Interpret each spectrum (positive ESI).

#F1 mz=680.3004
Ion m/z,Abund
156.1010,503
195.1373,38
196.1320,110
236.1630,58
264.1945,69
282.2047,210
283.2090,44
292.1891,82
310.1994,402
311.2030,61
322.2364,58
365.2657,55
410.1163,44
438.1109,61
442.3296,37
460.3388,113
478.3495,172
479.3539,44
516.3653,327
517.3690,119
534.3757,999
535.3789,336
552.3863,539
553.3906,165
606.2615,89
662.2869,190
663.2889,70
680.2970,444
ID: Losses from the precursor: H2O to 662.2869. Small ions: 156.1010 C8H14NO2+. Retention 8.6 min.

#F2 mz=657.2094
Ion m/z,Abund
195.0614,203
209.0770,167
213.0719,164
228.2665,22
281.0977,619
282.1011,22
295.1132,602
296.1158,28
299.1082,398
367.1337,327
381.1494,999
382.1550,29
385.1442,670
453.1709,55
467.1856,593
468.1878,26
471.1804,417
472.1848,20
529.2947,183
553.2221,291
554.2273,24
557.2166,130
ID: Candidate ion formulas, none certain: C26H38N2NaO16+, score 0.10. Retention 8.6 min.

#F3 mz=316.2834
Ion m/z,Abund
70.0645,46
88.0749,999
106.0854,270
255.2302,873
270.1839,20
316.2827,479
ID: Likely N,N-bis(2-hydroxyethyl)tetradecanamide, CCCCCCCCCCCCCC(=O)N(CCO)CCO or a close isomer (C18H37NO3, [M+H]+). Retention 8.6 min.
Ranked candidates for C18H37NO3 [M+H]+: N,N-bis(2-hydroxyethyl)tetradecanamide, CCCCCCCCCCCCCC(=O)N(CCO)CCO, p=71%; other, p=29%
Peaks: 70.0645 C4H8N+; 88.0749 C4H10NO+; 106.0854 C4H12NO2+; 255.2302 C16H31O2+ loss of C2H7NO; 316.2827 C18H38NO3+ (precursor)

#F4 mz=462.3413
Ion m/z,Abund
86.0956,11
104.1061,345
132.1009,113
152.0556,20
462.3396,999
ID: Tentatively LDGCC 14:0, CCCCCCCCCCCCCC(=O)OCC(O)COC(OCC[N+](C)(C)C)C(=O)[O-] or a related isomer (C24H47NO7, [M+H]+). Retention 8.7 min.
Ranked candidates for C24H47NO7 [M+H]+: LDGCC 14:0, CCCCCCCCCCCCCC(=O)OCC(O)COC(OCC[N+](C)(C)C)C(=O)[O-], p=63%; other, p=37%
Peaks: 104.1061 C5H14NO+; 132.1009 C6H14NO2+; 462.3396 C24H48NO7+ (precursor)

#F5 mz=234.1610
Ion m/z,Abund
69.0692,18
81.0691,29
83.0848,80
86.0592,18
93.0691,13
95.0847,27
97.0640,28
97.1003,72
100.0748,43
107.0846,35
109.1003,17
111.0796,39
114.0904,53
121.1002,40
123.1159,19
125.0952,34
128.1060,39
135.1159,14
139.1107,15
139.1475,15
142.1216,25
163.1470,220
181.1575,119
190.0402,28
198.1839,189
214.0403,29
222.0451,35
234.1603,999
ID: Best ion formula, uncertain: C12H25ClNO+. Retention 8.7 min.
Peaks: 69.0692 C5H9+ loss of C7H16ClNO; 81.0691 C6H9+ loss of C6H16ClNO; 83.0848 C6H11+ loss of C6H14ClNO; 86.0592 C4H8NO+ loss of C8H17Cl; 93.0691 C7H9+ loss of C5H16ClNO; 95.0847 C7H11+ loss of C5H14ClNO; 97.0640 C6H9O+ loss of C6H16ClN; 97.1003 C7H13+ loss of C5H12ClNO; 100.0748 C5H10NO+ loss of C7H15Cl; 107.0846 C8H11+ loss of C4H14ClNO; 109.1003 C8H13+ loss of C4H12ClNO; 111.0796 C7H11O+ loss of C5H14ClN; 114.0904 C6H12NO+ loss of C6H13Cl; 121.1002 C9H13+ loss of C3H12ClNO; 123.1159 C9H15+ loss of C3H10ClNO; 125.0952 C8H13O+ loss of C4H12ClN; 128.1060 C7H14NO+ loss of C5H11Cl; 139.1475 C10H19+ loss of C2H6ClNO; 142.1216 C8H16NO+ loss of C4H9Cl; 198.1839 C12H24NO+ loss of HCl; 234.1603 C12H25ClNO+ (precursor)

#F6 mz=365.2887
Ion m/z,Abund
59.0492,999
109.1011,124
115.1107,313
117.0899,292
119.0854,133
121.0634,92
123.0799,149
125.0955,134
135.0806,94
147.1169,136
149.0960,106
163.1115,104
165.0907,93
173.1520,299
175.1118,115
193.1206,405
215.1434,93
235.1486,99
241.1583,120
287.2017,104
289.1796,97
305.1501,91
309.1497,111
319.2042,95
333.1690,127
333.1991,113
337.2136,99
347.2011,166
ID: Best ion formula, uncertain: C19H41O6+. Retention 8.8 min.
Ranked candidates for C19H40O6 [M+H]+: 5,8,11,14-tetramethyl-4,7,10,13,16-pentaoxaicosan-2-ol, CCCCOCC(C)OCC(C)OCC(C)OCC(C)OCC(C)O, p=19%; CCCCOC(C)COC(C)COC(C)COC(C)COC(C)CO, p=4%; other, p=77%
Peaks: 59.0492 C3H7O+; 109.1011 C8H13+; 115.1107 C7H15O+; 117.0899 C6H13O2+; 119.0854 C9H11+; 121.0634 C8H9O+; 123.0799 C8H11O+; 125.0955 C8H13O+; 165.0907 C10H13O2+; 173.1520 C10H21O2+ loss of C9H20O4; 193.1206 C12H17O2+ loss of C7H24O4

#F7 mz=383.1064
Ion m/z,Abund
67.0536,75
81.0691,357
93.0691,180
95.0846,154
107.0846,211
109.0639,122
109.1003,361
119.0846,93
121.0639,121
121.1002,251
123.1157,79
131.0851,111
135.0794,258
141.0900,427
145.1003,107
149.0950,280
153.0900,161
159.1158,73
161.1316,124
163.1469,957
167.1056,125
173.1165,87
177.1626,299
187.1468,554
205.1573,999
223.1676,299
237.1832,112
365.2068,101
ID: Candidate ion formulas, none certain: C18H24O5PS+, score 0.78. The first would be C18H23O5PS as [M+H]+. Assuming C18H24O5PS+: assigned ions: 205.1573 C14H21O+, 187.1468 C14H19+, 177.1626 C13H21+, 167.1056 C10H15O2+, 163.1469 C12H19+, 161.1316 C12H17+, 159.1158 C12H15+, 153.0900 C9H13O2+, 149.0950 C10H13O+, 145.1003 C11H13+, 141.0900 C8H13O2+, 135.0794 C9H11O+, 131.0851 C10H11+, 123.1157 C9H15+, 121.1002 C9H13+, 121.0639 C8H9O+, 119.0846 C9H11+, 109.1003 C8H13+, 109.0639 C7H9O+, 107.0846 C8H11+, 95.0846 C7H11+, 93.0691 C7H9+, 81.0691 C6H9+, 67.0536 C5H7+. Retention 8.8 min.

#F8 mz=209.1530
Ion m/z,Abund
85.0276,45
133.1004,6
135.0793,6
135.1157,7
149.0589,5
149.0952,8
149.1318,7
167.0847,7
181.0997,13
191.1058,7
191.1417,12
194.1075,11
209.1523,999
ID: Likely formula C13H20O2 ([M+H]+, ion C13H21O2+). Retention 8.9 min.
Peaks: 85.0276 C4H5O2+ loss of C9H16; 133.1004 C10H13+ loss of C3H8O2; 135.0793 C9H11O+ loss of C4H10O; 135.1157 C10H15+ loss of C3H6O2; 149.0952 C10H13O+ loss of C3H8O; 149.1318 C11H17+ loss of C2H4O2; 191.1417 C13H19O+ loss of H2O; 209.1523 C13H21O2+ (precursor)

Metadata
Source given for the study: environmental samples
MS platform: LTQ Orbitrap Elite
Study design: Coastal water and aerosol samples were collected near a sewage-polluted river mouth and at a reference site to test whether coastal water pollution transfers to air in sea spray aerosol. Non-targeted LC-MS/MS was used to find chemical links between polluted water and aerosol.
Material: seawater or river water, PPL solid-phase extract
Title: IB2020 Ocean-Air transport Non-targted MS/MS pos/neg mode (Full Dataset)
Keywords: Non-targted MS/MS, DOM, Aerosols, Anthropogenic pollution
